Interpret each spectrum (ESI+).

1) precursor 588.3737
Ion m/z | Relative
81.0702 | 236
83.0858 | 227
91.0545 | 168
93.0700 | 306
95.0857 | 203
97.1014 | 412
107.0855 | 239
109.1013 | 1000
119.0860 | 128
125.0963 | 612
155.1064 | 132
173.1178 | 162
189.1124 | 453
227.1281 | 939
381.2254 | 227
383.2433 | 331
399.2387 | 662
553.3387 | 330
Assigned ions: 399.2387 C21H35O7+, 227.1281 C12H19O4+, 109.1013 C8H13+. Tentative composition C30H54NO10+. It comes off at 5.9 min.

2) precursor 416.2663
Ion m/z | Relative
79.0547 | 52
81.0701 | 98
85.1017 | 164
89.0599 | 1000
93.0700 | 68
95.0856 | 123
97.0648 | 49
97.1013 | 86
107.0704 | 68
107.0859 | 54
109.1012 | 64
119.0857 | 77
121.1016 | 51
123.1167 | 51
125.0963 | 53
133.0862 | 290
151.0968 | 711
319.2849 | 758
Main product ions: 319.2849 C18H39O4+, 151.0968 C6H15O4+, 133.0862 C6H13O3+, 89.0599 C4H9O2+. Tentatively 2-[2-(2-dodecoxyethoxy)ethoxy]ethyl hydrogen sulfate, CCCCCCCCCCCCOCCOCCOCCOS(=O)(=O)O or a related isomer (C18H38O7S, [M+NH4]+). (p = 0.68). It comes off at 5.9 min.
Structure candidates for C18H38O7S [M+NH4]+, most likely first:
- 2-[2-(2-dodecoxyethoxy)ethoxy]ethyl hydrogen sulfate, CCCCCCCCCCCCOCCOCCOCCOS(=O)(=O)O (0.68)
- none of these (0.32)

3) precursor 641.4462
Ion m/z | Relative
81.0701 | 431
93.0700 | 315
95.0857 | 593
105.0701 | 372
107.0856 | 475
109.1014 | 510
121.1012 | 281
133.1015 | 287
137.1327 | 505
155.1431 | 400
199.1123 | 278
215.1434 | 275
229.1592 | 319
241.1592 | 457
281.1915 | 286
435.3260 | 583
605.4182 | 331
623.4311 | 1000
Tentative composition C39H61O7+. This ion alone may not settle the call. (p = 0.84). It comes off at 5.9 min.

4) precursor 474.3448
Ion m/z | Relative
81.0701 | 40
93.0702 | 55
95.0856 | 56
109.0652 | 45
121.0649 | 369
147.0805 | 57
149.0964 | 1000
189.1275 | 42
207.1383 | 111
Ranked ion formulas (unconfirmed): C25H48NO7+ 0.53. Assuming C25H48NO7+: assigned ions: 207.1383 C13H19O2+, 149.0964 C10H13O+, 147.0805 C10H11O+, 121.0649 C8H9O+, 95.0856 C7H11+, 93.0702 C7H9+. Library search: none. It comes off at 6.0 min.

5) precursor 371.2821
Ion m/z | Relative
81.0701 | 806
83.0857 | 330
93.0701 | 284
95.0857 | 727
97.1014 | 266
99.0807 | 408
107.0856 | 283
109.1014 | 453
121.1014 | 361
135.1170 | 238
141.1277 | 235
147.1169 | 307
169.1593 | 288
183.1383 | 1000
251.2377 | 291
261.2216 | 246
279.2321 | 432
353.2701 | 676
Fragments: 353.2701 C21H37O4+, 183.1383 C11H19O2+, 95.0857 C7H11+, 81.0701 C6H9+. Tentatively the lipid MG 18:2;O (C21H38O5, [M+H]+). (p = 0.53). It comes off at 6.0 min.

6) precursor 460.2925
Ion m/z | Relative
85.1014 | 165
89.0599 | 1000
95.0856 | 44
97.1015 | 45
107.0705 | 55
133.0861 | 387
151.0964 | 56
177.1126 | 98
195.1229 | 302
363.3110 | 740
Likely formula C23H38O8 ([M+NH4]+, ion C23H42NO8+). This scan alone may not settle the call. (p = 0.71). It comes off at 6.0 min.

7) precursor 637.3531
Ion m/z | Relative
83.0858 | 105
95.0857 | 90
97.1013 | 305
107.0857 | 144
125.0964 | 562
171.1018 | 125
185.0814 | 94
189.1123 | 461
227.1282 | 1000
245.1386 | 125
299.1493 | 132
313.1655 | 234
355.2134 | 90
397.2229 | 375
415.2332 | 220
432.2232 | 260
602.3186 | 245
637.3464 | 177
By mass alone: 107.0857 C8H11+, 97.1013 C7H13+, 95.0857 C7H11+, 83.0858 C6H11+. No formula scored well. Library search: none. It comes off at 6.0 min.

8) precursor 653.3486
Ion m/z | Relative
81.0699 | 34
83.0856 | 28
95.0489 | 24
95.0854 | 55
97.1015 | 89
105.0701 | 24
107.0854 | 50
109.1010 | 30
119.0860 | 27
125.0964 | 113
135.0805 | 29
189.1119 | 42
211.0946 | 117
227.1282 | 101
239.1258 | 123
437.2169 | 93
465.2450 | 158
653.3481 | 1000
Tentative composition C32H54NaO12+. This ion alone may not settle the call. (p = 0.70). It comes off at 6.0 min.

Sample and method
Source given for the study: Homo sapiens
Mass spectrometer: Q Exactive
Run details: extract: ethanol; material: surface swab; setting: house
Dataset: Homechem LCMS data
Keywords: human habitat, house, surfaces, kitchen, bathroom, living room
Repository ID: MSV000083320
